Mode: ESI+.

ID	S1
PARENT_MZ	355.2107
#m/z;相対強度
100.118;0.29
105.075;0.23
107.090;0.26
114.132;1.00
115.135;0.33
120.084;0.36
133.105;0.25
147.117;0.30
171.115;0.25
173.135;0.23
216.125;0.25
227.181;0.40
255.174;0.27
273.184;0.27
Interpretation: C19H31O6+; most likely C19H30O6 as [M+H]+. No structure assigned. Much of the strong signal is not assigned to this ion. It comes off at 3.6 min.

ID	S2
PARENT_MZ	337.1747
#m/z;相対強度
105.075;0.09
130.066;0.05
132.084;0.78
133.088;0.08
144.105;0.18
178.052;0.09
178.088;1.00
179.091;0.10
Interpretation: C17H25N2O5+; most likely C17H24N2O5 as [M+H]+. No structure assigned. Likely class: Carboxylic acids and derivatives. A better scan would help confirm this. It comes off at 2.8 min.
Fragment ions: 130.066 C9H8N+; 178.088 C10H12NO2+
Chance of each structure for C17H24N2O5 [M+H]+: CC(C)CC(NC(=O)C(Cc1ccccc1)NCC(=O)O)C(=O)O 31%; other 69%

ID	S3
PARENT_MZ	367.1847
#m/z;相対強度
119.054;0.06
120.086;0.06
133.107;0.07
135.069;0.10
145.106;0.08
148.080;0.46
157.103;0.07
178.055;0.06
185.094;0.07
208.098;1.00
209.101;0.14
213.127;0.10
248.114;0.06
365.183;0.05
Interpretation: C18H27N2O6+; most likely C18H26N2O6 as [M+H]+. No structure assigned. It comes off at 3.0 min.
Fragment ions: 157.103 C12H13+; 185.094 C8H13N2O3+; 208.098 C11H14NO3+; 213.127 C15H17O+; 248.114 C10H18NO6+

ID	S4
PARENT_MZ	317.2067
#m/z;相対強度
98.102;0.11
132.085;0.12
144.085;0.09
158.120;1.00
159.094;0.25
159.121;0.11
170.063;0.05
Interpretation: The ion is C15H29N2O5+. A better scan would help confirm this. Much of the strong signal is not assigned to this ion. It comes off at 3.1 min.

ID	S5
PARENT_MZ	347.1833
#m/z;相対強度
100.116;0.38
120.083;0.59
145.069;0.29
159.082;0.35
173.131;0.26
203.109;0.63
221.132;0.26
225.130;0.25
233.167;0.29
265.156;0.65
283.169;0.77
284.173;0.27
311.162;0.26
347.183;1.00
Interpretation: Neutral losses: CH2O2 + H2O to 283.169. It comes off at 3.5 min.

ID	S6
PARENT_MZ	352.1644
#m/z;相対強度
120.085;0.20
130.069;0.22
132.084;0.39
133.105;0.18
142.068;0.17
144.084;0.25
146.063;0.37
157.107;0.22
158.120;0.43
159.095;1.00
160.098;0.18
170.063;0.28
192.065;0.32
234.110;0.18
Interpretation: The ion is C20H22N3O3+. Much of the strong signal is not assigned to this ion. It comes off at 3.3 min.

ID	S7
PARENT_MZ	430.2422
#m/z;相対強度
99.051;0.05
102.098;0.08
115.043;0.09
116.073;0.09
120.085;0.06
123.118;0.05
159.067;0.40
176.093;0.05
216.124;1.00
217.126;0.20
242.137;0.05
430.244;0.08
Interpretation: Tentatively COC(=O)CCC(=O)OCCN1C(C)(C)CC(OC(=O)CCC(=O)OC)CC1(C)C (C21H35NO8, [M+H]+). A better scan would help confirm this. It comes off at 3.3 min.
Fragment ions: 123.118 C9H15+; 176.093 C7H14NO4+; 216.124 C10H18NO4+; 430.244 C21H36NO8+ precursor
Chance of each structure for C21H35NO8 [M+H]+: COC(=O)CCC(=O)OCCN1C(C)(C)CC(OC(=O)CCC(=O)OC)CC1(C)C 57%; other 43%

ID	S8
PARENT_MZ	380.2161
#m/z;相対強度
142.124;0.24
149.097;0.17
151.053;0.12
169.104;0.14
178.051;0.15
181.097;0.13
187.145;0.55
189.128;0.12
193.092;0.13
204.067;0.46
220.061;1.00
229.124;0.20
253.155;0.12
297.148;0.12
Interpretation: C19H30N3O5+; most likely C19H29N3O5 as [M+H]+. No structure assigned. A better scan would help confirm this. It comes off at 3.1 min.
Fragment ions: 142.124 C8H16NO+; 149.097 C10H13O+; 178.051 C9H8NO3+; 181.097 C9H13N2O2+; 187.145 C9H19N2O2+; 189.128 C13H17O+; 204.067 C11H10NO3+; 220.061 C11H10NO4+; 229.124 C15H17O2+; 253.155 C13H21N2O3+; 297.148 C14H21N2O5+ loss of C5H9N
Chance of each structure for C19H29N3O5 [M+H]+: Thr-Leu-Phe, CC(C)CC(NC(=O)C(N)C(C)O)C(=O)NC(Cc1ccccc1)C(=O)O 15%; Thr-Ile-Phe, CCC(C)C(NC(=O)C(N)C(C)O)C(=O)NC(Cc1ccccc1)C(=O)O 10%; other 75%

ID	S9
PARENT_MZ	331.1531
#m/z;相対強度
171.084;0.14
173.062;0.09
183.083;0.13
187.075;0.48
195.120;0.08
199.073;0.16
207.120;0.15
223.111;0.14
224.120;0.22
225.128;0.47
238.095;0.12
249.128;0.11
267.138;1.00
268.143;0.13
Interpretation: C19H23O5+; most likely C19H22O5 as [M+H]+. No structure assigned. A better scan would help confirm this. It comes off at 3.6 min.
Fragment ions: 173.062 C11H9O2+; 187.075 C12H11O2+; 224.120 C16H16O+•; 225.128 C16H17O+; 249.128 C18H17O+ loss of CH6O4; 267.138 C18H19O2+ loss of CH2O2 + H2O

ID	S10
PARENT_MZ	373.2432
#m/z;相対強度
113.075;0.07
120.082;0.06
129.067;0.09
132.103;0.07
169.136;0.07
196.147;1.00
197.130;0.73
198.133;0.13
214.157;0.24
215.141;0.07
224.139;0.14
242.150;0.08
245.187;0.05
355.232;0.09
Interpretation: [M+H]+ of C17H32N4O5; a weak lead is Gln-Ile-Leu, CCC(C)C(NC(=O)C(N)CCC(N)=O)C(=O)NC(CC(C)C)C(=O)O or something close to it. It comes off at 2.9 min.
Fragment ions: 120.082 C8H10N+; 129.067 C5H9N2O2+; 132.103 C6H14NO2+; 197.130 C10H17N2O2+; 215.141 C10H19N2O3+; 224.139 C11H18N3O2+; 242.150 C11H20N3O3+; 245.187 C12H25N2O3+

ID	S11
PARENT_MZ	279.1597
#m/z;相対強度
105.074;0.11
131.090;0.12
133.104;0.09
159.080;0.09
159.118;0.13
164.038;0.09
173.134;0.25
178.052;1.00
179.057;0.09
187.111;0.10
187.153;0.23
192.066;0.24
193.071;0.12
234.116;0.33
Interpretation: The ion is C16H23O4+. A better scan would help confirm this. Much of the strong signal is not assigned to this ion. It comes off at 3.5 min.

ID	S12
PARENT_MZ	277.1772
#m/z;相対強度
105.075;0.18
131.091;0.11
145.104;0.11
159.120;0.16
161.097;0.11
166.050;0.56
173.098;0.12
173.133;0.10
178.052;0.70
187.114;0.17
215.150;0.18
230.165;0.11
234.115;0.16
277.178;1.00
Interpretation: Ion formula probably C15H26NaO3+. A better scan would help confirm this. Much of the strong signal is not assigned to this ion. It comes off at 3.5 min.

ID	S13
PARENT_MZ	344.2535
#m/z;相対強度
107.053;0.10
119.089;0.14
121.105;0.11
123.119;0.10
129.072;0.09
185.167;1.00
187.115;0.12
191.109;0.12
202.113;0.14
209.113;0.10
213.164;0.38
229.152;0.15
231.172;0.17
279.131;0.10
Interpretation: Ion formula probably C17H34N3O4+. It comes off at 3.1 min.
Fragment ions: 129.072 C10H9+; 185.167 C10H21N2O+; 213.164 C16H21+; 231.172 C11H23N2O3+
Chance of each structure for C17H33N3O4 [M+H]+: Ile-Val-Leu, CCC(C)C(N)C(=O)NC(C(=O)NC(CC(C)C)C(=O)O)C(C)C 7%; Val-Ile-Ile, CCC(C)C(NC(=O)C(NC(=O)C(N)C(C)C)C(C)CC)C(=O)O 5%; Leu-Val-Leu, CC(C)CC(N)C(=O)NC(C(=O)NC(CC(C)C)C(=O)O)C(C)C 3%; other 85%

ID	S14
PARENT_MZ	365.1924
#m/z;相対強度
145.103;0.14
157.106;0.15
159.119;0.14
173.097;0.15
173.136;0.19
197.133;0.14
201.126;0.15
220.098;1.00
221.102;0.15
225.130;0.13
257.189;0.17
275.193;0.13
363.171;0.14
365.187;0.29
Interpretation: Ion formula probably C20H29O6+. A better scan would help confirm this. Much of the strong signal is not assigned to this ion. It comes off at 3.3 min.

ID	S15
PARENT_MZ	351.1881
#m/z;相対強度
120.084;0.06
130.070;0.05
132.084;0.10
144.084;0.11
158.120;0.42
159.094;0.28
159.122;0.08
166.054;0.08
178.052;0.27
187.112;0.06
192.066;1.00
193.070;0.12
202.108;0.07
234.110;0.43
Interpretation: Ion formula probably C18H27N2O5+. A better scan would help confirm this. It comes off at 3.3 min.

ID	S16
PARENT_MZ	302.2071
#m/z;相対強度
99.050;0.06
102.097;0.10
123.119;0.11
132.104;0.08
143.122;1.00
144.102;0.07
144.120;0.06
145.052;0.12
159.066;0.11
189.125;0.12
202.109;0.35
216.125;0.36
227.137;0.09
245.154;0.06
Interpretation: The ion is C14H28N3O4+. A better scan would help confirm this. Much of the strong signal is not assigned to this ion. It comes off at 2.9 min.

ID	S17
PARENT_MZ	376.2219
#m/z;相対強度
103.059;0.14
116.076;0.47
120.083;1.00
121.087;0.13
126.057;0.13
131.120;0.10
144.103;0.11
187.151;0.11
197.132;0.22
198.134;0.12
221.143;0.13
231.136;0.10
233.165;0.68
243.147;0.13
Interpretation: Ion formula probably C20H30N3O4+. Much of the strong signal is not assigned to this ion. It comes off at 3.0 min.

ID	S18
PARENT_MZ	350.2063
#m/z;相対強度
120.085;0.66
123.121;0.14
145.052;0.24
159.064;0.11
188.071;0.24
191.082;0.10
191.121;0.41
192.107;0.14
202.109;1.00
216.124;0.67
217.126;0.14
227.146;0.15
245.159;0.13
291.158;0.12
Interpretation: Ion formula probably C18H28N3O4+. It comes off at 3.2 min.
Fragment ions: 145.052 C9H7NO+•; 188.071 C11H10NO2+; 191.082 C10H11N2O2+; 202.109 C9H16NO4+; 216.124 C10H18NO4+; 291.158 C15H21N3O3+•
Chance of each structure for C18H27N3O4 [M+H]+: Ala-Phe-Leu, CC(C)CC(NC(=O)C(Cc1ccccc1)NC(=O)C(C)N)C(=O)O 14%; Methylamino-phenylalanyl-leucyl-hydroxamic acid, CNC(=O)C(Cc1ccccc1)NC(=O)C(CC(=O)NO)CC(C)C 4%; other 82%

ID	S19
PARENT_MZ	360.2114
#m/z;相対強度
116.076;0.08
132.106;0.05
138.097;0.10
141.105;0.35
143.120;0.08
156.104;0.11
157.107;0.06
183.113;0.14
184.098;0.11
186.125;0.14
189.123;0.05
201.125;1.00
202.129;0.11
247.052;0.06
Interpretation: Ion formula probably C16H30N3O6+. It comes off at 3.0 min.
Fragment ions: 183.113 C9H15N2O2+; 184.098 C9H14NO3+; 186.125 C8H16N3O2+; 201.125 C9H17N2O3+
Chance of each structure for C16H29N3O6 [M+H]+: Asp-Ile-Ile, CCC(C)C(NC(=O)C(NC(=O)C(N)CC(=O)O)C(C)CC)C(=O)O 15%; Asp-Ile-Leu, CCC(C)C(NC(=O)C(N)CC(=O)O)C(=O)NC(CC(C)C)C(=O)O 14%; Asp-Leu-Leu, CC(C)CC(NC(=O)C(CC(C)C)NC(=O)C(N)CC(=O)O)C(=O)O 11%; Asp-Leu-Ile, CCC(C)C(NC(=O)C(CC(C)C)NC(=O)C(N)CC(=O)O)C(=O)O 4%; Leu-Asp-Leu, CC(C)CC(N)C(=O)NC(CC(=O)O)C(=O)NC(CC(C)C)C(=O)O 3%; other 53%

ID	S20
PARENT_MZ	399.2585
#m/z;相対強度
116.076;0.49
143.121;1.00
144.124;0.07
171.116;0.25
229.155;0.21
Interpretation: C19H35N4O5+; most likely C19H34N4O5 as [M+H]+. No structure assigned. Much of the strong signal is not assigned to this ion. It comes off at 3.2 min.

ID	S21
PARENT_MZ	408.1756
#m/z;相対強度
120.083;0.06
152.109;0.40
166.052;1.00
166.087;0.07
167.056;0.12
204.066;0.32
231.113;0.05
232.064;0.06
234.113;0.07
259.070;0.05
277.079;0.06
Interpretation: Ion formula probably C19H26N3O7+. It comes off at 3.1 min.
Fragment ions: 166.052 C11H6N2+•; 166.087 C9H12NO2+; 204.066 C11H10NO3+; 231.113 C13H15N2O2+; 234.113 C13H16NO3+

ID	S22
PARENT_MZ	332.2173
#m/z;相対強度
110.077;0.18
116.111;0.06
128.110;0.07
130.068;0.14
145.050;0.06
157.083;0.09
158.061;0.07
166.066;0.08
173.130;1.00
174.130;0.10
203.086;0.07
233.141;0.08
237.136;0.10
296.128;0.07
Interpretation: Ion formula probably C15H30N3O5+. It comes off at 2.9 min.
Fragment ions: 145.050 C6H9O4+; 158.061 C10H8NO+; 166.066 C12H8N+; 173.130 C8H17N2O2+; 233.141 C11H21O5+ loss of C4H9N3
Chance of each structure for C15H29N3O5 [M+H]+: Ser-Leu-Leu, CC(C)CC(NC(=O)C(CC(C)C)NC(=O)C(N)CO)C(=O)O 20%; Thr-Val-Leu, CC(C)CC(NC(=O)C(NC(=O)C(N)C(C)O)C(C)C)C(=O)O 12%; Ser-Ile-Ile, CCC(C)C(NC(=O)C(NC(=O)C(N)CO)C(C)CC)C(=O)O 5%; Ser-Ile-Leu, CCC(C)C(NC(=O)C(N)CO)C(=O)NC(CC(C)C)C(=O)O 5%; Ser-Leu-Ile, CCC(C)C(NC(=O)C(CC(C)C)NC(=O)C(N)CO)C(=O)O 4%; other 54%

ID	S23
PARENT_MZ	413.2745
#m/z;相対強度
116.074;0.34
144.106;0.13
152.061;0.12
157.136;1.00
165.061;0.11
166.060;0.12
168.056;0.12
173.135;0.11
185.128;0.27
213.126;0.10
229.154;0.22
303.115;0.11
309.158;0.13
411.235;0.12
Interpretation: The ion is C20H37N4O5+. A better scan would help confirm this. Much of the strong signal is not assigned to this ion. It comes off at 3.1 min.

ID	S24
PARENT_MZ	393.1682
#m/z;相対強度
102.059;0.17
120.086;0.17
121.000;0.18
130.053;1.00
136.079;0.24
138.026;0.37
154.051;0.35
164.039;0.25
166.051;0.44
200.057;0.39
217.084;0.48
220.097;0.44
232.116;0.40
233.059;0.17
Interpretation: C16H29N2O7S+; most likely C16H28N2O7S as [M+H]+. No structure assigned. A better scan would help confirm this. It comes off at 2.8 min.
Fragment ions: 120.086 C5H14NS+; 130.053 C8H6N2+•; 136.079 C5H14NOS+; 138.026 C6H6N2S+•; 154.051 C7H8NO3+; 164.039 C5H10NO3S+; 166.051 C8H8NO3+; 200.057 C8H10NO5+; 217.084 C8H13N2O5+; 232.116 C14H18NS+; 233.059 C8H13N2O4S+

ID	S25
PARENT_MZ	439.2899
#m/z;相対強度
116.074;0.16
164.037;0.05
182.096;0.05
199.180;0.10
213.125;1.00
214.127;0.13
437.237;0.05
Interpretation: [M+H]+ of C22H38N4O5; a weak lead is CCC(C)C(N)C(=O)NC(CC(C)C)C(=O)N1CCCC1C(=O)N1CCCC1C(=O)O or something close to it. Likely class: Polypeptides. It comes off at 2.9 min.
Fragment ions: 213.125 C10H17N2O3+
Chance of each structure for C22H38N4O5 [M+H]+: CCC(C)C(N)C(=O)NC(CC(C)C)C(=O)N1CCCC1C(=O)N1CCCC1C(=O)O 15%; CCC(C)C(NC(=O)C(N)CC(C)C)C(=O)N1CCCC1C(=O)N1CCCC1C(=O)O (in silico) 6%; CC(C)CC(N)C(=O)NC(CC(C)C)C(=O)N1CCCC1C(=O)N1CCCC1C(=O)O (in silico) 5%; CCC(C)C(N)C(=O)NC(C(=O)N1CCCC1C(=O)N1CCCC1C(=O)O)C(C)CC (in silico) 4%; other 70%

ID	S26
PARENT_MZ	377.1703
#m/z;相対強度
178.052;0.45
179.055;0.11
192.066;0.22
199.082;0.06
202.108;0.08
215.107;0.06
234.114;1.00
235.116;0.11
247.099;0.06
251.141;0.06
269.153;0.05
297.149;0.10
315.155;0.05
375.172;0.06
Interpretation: C19H25N2O6+; most likely C19H24N2O6 as [M+H]+. No structure assigned. It comes off at 3.6 min.
Fragment ions: 192.066 C10H10NO3+; 202.108 C9H16NO4+; 215.107 C14H15O2+; 234.114 C13H16NO3+; 247.099 C14H15O4+; 251.141 C13H19N2O3+
Chance of each structure for C19H24N2O6 [M+H]+: CC(C)CC(C(=O)N1CCCC1C(=O)O)N1Cc2c(O)cc(O)cc2C1=O (in silico) 18%; other 82%

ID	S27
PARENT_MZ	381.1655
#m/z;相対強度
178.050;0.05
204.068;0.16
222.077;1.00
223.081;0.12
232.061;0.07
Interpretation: C18H25N2O7+; most likely C18H24N2O7 as [M+H]+. No structure assigned. Likely class: Carboxylic acids and derivatives. It comes off at 3.2 min.
Fragment ions: 178.050 C9H8NO3+; 204.068 C14H8N2+•; 222.077 C11H12NO4+; 232.061 C12H10NO4+

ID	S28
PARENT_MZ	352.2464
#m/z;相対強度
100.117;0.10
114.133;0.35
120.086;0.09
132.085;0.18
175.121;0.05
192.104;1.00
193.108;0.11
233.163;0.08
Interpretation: Ion formula probably C20H34NO4+. A better scan would help confirm this. It comes off at 3.5 min.
Fragment ions: 192.104 C11H14NO2+

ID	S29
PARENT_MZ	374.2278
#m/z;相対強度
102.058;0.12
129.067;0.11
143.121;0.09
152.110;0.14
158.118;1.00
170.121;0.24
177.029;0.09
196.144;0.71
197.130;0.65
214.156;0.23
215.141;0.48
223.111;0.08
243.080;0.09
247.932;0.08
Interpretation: C17H32N3O6+; most likely C17H31N3O6 as [M+H]+. No structure assigned. It comes off at 2.8 min.
Fragment ions: 129.067 C5H9N2O2+; 158.118 C8H16NO2+; 197.130 C10H17N2O2+; 214.156 C10H20N3O2+; 215.141 C10H19N2O3+

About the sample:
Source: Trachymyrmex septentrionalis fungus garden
MS platform: maXis
Sample: time: day 0; treatment: PBS control; extract: dichloromethane:methanol 2:1; material: fungus garden
Dataset: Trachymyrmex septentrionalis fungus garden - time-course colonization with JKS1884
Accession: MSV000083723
